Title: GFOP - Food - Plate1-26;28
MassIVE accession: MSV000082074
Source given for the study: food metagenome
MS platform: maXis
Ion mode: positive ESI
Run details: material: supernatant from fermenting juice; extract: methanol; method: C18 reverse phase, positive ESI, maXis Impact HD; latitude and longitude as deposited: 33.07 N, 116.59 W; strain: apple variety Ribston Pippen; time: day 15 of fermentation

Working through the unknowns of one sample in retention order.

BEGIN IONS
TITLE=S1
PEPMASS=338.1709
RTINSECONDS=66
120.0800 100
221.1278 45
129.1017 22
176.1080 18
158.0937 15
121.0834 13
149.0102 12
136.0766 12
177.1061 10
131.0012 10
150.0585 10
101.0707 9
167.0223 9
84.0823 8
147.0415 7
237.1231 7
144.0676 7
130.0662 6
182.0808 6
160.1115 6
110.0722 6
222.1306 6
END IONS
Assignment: [M+H]+ of C16H23N3O5; a weak lead is Thr-Phe-Ala, CC(NC(=O)C(Cc1ccccc1)NC(=O)C(N)C(C)O)C(=O)O or something close to it. Estimated probability 0.54.
Possible structures for C16H23N3O5 [M+H]+ (probability): Thr-Phe-Ala, CC(NC(=O)C(Cc1ccccc1)NC(=O)C(N)C(C)O)C(=O)O 54% | something else 46%
Peaks: m/z 101.0707 C4H9N2O+ | m/z 129.1017 C6H13N2O+ | m/z 160.1115 C11H14N+ | m/z 182.0808 C9H12NO3+ | m/z 221.1278 C12H17N2O2+ | m/z 237.1231 C12H17N2O3+

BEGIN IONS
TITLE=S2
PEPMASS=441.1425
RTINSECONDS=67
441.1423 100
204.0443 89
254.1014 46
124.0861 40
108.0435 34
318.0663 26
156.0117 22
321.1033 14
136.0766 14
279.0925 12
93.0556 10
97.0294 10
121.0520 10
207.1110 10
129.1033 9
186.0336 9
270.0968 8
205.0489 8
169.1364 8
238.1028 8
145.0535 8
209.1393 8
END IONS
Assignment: Likely Cc1cc(C)nc(NS(=O)(=O)c2ccc(NC3OC(CO)C(O)C(O)C3O)cc2)n1 (C18H24N4O7S, [M+H]+). Estimated probability 0.73.
Possible structures for C18H24N4O7S [M+H]+ (probability): Cc1cc(C)nc(NS(=O)(=O)c2ccc(NC3OC(CO)C(O)C(O)C3O)cc2)n1 73% | something else 27%
Peaks: m/z 108.0435 C6H6NO+ | m/z 121.0520 C7H7NO+• | m/z 124.0861 C6H10N3+ from *Nc1nc(C)cc(C)n1 | m/z 136.0766 C8H10NO+ | m/z 145.0535 C4H9N4S+ | m/z 156.0117 C6H6NO2S+ | m/z 238.1028 C7H16N3O6+ | m/z 254.1014 C12H16NO5+ from *c1ccc(NC2OC(CO)C(O)C(O)C2O)cc1 | m/z 270.0968 C12H16NO6+ | m/z 279.0925 C8H15N4O7+ | m/z 318.0663 C15H14N2O4S+• | m/z 321.1033 C16H19NO4S+• | m/z 441.1423 C18H25N4O7S+ precursor

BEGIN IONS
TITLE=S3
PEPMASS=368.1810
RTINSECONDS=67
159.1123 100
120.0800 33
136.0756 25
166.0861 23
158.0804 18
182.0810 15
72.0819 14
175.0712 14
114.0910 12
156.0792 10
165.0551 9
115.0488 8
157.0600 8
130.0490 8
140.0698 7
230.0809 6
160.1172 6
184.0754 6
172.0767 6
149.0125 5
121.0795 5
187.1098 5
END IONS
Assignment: Best ion formula, uncertain: C17H26N3O6+. Estimated probability 0.68.
Peaks: m/z 114.0910 C6H12NO+ | m/z 130.0490 C5H8NO3+ | m/z 136.0756 C8H10NO+ | m/z 140.0698 C7H10NO2+ | m/z 157.0600 C6H9N2O3+ | m/z 158.0804 C7H12NO3+ | m/z 159.1123 C7H15N2O2+ | m/z 165.0551 C9H9O3+ | m/z 166.0861 C9H12NO2+ | m/z 175.0712 C6H11N2O4+ | m/z 182.0810 C9H12NO3+ | m/z 184.0754 C12H10NO+

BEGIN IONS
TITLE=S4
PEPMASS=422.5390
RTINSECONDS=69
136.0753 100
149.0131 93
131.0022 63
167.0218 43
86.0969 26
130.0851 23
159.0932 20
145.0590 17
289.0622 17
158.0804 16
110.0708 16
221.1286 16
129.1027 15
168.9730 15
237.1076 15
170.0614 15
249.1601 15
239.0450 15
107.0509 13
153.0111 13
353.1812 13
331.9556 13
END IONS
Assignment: Low-mass fragments fit 129.1027 C6H13N2O+, 110.0708 C5H8N3+, 86.0969 C5H12N+. Commonly read as 110.0708 (histidine immonium), 86.0969 (leucine or isoleucine immonium), though other structures fit.

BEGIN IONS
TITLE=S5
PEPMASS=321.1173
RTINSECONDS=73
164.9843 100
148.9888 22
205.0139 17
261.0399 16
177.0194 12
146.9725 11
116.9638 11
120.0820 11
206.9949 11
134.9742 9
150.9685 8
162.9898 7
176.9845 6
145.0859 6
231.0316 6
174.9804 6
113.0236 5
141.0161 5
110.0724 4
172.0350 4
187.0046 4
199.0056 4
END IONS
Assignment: Low-mass fragments fit 145.0859 C7H13O3+, 113.0236 C5H5O3+.

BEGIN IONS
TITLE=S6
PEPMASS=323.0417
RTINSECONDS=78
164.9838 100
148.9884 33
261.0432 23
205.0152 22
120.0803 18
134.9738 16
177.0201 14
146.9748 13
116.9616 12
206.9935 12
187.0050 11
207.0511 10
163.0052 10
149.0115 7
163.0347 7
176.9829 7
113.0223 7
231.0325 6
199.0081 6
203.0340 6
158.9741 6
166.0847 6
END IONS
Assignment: Low-mass fragments fit 113.0223 C5H5O3+.

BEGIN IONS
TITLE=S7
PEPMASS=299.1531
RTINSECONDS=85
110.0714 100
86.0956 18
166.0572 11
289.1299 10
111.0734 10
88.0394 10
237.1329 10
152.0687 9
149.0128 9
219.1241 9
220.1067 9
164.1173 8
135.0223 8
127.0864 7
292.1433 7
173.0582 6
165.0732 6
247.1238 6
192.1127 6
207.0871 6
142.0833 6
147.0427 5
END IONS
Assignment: Low-mass fragments fit 164.1173 C9H14N3+, 88.0394 C3H6NO2+, 86.0956 C5H12N+. Commonly read as 86.0956 (leucine or isoleucine immonium), though other structures fit.

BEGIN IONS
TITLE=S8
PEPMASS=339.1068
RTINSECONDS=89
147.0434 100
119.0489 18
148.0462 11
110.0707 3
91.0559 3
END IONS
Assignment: [M+H]+ of C16H18O8; a weak lead is 4-P-Coumaroylquinic acid, O=C(C=Cc1ccc(O)cc1)OC1C(O)CC(O)(C(=O)O)CC1O or something close to it. Estimated probability 0.58.
Possible structures for C16H18O8 [M+H]+ (probability): O=C(C=Cc1ccc(O)cc1)OC1CC(O)(C(=O)O)CC(O)C1O 30% | 4-P-Coumaroylquinic acid, O=C(C=Cc1ccc(O)cc1)OC1C(O)CC(O)(C(=O)O)CC1O 12% | something else 58%
Peaks: m/z 119.0489 C8H7O+ | m/z 147.0434 C9H7O2+

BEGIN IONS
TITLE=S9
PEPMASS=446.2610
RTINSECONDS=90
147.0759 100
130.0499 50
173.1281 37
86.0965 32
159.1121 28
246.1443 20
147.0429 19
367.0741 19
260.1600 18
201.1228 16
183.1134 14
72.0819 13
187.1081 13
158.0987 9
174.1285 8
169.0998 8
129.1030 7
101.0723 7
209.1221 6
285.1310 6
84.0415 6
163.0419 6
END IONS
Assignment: Low-mass fragments fit 147.0759 C5H11N2O3+, 130.0499 C5H8NO3+, 129.1030 C6H13N2O+, 86.0965 C5H12N+. Commonly read as 86.0965 (leucine or isoleucine immonium), though other structures fit.

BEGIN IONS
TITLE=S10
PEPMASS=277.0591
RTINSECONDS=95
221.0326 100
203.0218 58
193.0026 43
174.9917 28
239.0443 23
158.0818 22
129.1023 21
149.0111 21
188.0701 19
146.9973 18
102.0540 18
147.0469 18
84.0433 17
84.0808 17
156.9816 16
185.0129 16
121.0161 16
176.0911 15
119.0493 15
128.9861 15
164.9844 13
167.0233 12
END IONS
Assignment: Reads as metal adduct ion. A better scan would help confirm this. Estimated probability 0.81.

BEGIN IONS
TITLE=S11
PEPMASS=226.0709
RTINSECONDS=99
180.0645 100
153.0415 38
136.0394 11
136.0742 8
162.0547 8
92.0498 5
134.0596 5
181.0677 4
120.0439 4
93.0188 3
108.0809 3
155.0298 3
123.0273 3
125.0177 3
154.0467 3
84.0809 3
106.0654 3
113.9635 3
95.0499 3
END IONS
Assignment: [M+H]+ of C10H11NO5; a weak lead is CC(Nc1cc(C(=O)O)ccc1O)C(=O)O or something close to it. Estimated probability 0.61.
Possible structures for C10H11NO5 [M+H]+ (probability): CC(Nc1cc(C(=O)O)ccc1O)C(=O)O 15% | something else 85%
Peaks: m/z 92.0498 C6H6N+ | m/z 120.0439 C7H6NO+ | m/z 134.0596 C8H8NO+ (loss of C2H4O4) | m/z 136.0394 C7H6NO2+ (loss of C3H6O3) | m/z 153.0415 C7H7NO3+• | m/z 162.0547 C9H8NO2+ (loss of CH2O2 + H2O) | m/z 180.0645 C9H10NO3+ (loss of CH2O2)

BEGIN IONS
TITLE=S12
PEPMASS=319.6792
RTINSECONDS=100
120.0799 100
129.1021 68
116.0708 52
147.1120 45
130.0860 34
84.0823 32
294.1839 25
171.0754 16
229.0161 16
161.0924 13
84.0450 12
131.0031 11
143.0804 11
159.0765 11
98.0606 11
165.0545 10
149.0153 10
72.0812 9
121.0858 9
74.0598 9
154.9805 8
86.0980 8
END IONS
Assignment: Low-mass fragments fit 116.0708 C5H10NO2+, 98.0606 C5H8NO+, 84.0450 C4H6NO+, 74.0598 C3H8NO+, 72.0812 C4H10N+.

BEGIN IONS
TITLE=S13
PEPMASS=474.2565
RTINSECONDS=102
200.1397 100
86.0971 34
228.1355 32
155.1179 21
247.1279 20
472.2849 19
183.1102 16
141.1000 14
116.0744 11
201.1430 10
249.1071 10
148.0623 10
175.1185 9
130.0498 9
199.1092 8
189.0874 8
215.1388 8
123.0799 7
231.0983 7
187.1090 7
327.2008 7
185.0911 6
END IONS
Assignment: Low-mass fragments fit 155.1179 C8H15N2O+, 130.0498 C5H8NO3+, 86.0971 C5H12N+. Commonly read as 86.0971 (leucine or isoleucine immonium), though other structures fit.

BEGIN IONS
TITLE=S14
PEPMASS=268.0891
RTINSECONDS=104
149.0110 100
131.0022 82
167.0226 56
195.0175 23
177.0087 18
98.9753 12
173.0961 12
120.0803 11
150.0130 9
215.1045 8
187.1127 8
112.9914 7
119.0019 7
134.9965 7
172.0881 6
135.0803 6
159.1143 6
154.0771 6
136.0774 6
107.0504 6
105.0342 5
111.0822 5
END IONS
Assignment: Unassigned.

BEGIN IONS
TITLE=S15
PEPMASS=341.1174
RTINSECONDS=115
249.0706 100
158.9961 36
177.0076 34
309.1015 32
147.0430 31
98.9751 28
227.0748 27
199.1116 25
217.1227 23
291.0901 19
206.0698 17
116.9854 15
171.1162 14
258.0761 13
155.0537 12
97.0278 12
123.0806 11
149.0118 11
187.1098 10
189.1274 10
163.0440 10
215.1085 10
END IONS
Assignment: Reads as calcium adduct ion (CaC17H21N2O3+). Estimated probability 0.57.
